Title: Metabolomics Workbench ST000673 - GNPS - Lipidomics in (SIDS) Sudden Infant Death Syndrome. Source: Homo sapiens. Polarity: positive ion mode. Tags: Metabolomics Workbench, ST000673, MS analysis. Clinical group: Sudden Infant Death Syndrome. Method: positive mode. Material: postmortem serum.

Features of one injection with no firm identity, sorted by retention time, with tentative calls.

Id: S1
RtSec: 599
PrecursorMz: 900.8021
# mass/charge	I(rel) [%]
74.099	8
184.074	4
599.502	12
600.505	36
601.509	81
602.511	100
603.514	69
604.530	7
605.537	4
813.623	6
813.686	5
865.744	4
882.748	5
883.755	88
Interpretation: The ion is C57H106NO6+.

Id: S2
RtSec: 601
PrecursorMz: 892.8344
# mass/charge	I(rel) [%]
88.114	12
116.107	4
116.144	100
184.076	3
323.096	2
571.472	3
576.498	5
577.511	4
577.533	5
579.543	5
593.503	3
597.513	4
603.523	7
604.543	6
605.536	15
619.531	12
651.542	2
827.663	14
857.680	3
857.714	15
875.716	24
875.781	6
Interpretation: Best ion formula, uncertain: C56H110NO6+. (p = 0.80).
Fragment ions: 605.536 = C38H71NO4+•

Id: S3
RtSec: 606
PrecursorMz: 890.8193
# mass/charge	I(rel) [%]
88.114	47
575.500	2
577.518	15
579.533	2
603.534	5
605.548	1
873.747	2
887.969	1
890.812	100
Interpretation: The ion is C56H108NO6+.

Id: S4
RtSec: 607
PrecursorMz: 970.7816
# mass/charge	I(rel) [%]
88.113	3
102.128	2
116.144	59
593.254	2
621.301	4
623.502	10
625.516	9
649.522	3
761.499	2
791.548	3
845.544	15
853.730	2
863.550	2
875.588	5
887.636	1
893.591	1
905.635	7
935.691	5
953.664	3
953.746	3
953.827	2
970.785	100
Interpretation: Best ion formula, uncertain: C63H104NO6+. (p = 0.76).
Fragment ions: 623.502 = C41H67O4+ | 625.516 = C41H69O4+ | 970.785 = C63H104NO6+ precursor

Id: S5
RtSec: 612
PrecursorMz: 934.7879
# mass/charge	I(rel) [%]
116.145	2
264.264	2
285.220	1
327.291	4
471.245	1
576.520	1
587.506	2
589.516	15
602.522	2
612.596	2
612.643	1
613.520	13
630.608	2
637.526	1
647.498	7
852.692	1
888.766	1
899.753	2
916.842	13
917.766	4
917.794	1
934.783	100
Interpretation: The ion is C60H104NO6+. Likely class: Glycerolipids. This scan alone may not settle the call. (p = 0.97).
Fragment ions: 285.220 = C20H29O+ | 327.291 = C20H39O3+ | 576.520 = C33H70NO6+ | 589.516 = C38H69O4+ | 612.596 = C38H78NO4+ | 612.643 = C43H82N+ | 613.520 = C40H69O4+ | 630.608 = C46H78+• | 899.753 = C60H99O5+ (loss of H2O + NH3) | 934.783 = C60H104NO6+ precursor

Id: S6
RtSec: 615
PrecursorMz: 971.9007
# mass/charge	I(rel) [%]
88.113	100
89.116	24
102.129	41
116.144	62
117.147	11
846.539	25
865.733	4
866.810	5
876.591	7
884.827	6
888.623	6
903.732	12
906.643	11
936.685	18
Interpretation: Low-mass fragments fit 116.144 C7H18N+, 102.129 C6H16N+.

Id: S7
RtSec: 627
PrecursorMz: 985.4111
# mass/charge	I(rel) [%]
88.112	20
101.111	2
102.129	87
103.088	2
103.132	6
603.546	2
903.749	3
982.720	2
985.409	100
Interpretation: Low-mass fragments fit 102.129 C6H16N+, 88.112 C5H14N+.

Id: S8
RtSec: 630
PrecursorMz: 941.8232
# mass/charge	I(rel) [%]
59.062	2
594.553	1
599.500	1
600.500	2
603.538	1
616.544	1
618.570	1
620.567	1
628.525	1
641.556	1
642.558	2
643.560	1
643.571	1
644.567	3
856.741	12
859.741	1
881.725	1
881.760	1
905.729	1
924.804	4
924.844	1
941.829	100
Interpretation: Best ion formula, uncertain: C59H109N2O6+. This ion alone may not settle the call. (p = 0.74).
Fragment ions: 600.500 = C38H66NO4+ | 616.544 = C40H72O4+• | 620.567 = C42H72N2O+• | 642.558 = C42H74O4+• | 643.560 = C37H75N2O6+ | 881.760 = C57H101O6+ (loss of C2H8N2) | 924.804 = C59H106NO6+ (loss of NH3) | 941.829 = C59H109N2O6+ precursor

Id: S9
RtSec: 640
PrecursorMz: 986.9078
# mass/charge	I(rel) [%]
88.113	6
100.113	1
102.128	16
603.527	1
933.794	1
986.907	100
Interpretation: Best ion formula, uncertain: C63H120NO6+. Likely class: Glycerolipids. (p = 0.80)

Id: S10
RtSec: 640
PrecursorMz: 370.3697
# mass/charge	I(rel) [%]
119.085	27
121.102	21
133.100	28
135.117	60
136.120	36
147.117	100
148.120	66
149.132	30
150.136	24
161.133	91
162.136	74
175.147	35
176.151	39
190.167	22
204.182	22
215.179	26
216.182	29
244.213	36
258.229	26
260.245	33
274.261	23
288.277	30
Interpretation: Low-mass fragments fit 161.133 C12H17+, 149.132 C11H17+, 147.117 C11H15+, 135.117 C10H15+, 133.100 C10H13+, 121.102 C9H13+, 119.085 C9H11+.

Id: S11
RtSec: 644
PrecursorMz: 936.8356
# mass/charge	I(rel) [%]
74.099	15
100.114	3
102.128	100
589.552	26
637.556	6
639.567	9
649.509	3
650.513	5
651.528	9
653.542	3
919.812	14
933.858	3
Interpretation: Best ion formula, uncertain: C61H110NO5+. This ion alone may not settle the call. (p = 0.89).
Fragment ions: 102.128 = C6H16N+ | 589.552 = C39H73O3+ | 637.556 = C43H73O3+ | 919.812 = C61H107O5+ (loss of NH3)

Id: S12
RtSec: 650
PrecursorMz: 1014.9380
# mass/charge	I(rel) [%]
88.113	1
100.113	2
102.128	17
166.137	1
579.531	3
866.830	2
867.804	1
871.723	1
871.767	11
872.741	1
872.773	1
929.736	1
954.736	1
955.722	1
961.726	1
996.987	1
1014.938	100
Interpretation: Best ion formula, uncertain: C65H124NO6+. (p = 0.79).
Fragment ions: 579.531 = C37H71O4+ | 866.830 = C58H108NO3+ (loss of C7H16O3) | 1014.938 = C65H124NO6+ precursor

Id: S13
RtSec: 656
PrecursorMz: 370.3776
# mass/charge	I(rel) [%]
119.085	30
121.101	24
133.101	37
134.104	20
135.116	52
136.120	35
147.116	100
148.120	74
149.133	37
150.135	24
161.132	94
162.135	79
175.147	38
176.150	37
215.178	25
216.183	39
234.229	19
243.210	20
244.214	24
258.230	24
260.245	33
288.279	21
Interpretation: Low-mass fragments fit 161.132 C12H17+, 149.133 C11H17+, 147.116 C11H15+, 133.101 C10H13+, 121.101 C9H13+, 119.085 C9H11+.

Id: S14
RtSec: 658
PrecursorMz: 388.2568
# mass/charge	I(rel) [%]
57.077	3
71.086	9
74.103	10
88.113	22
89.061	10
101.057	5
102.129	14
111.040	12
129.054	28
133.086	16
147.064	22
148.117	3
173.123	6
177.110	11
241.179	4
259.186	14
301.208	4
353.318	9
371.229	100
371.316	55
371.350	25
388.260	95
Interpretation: Mass differences fit NH3 to 371.229. Low-mass fragments fit 88.113 C5H14N+, 71.086 C5H11+.

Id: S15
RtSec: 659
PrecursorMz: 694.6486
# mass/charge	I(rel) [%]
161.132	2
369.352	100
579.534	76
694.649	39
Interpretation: Best ion formula, uncertain: C47H84NO2+. Likely class: Steroids and steroid derivatives. (p = 0.78).
Fragment ions: 369.352 = C27H45+ | 579.534 = C40H69NO+• | 694.649 = C47H84NO2+ precursor
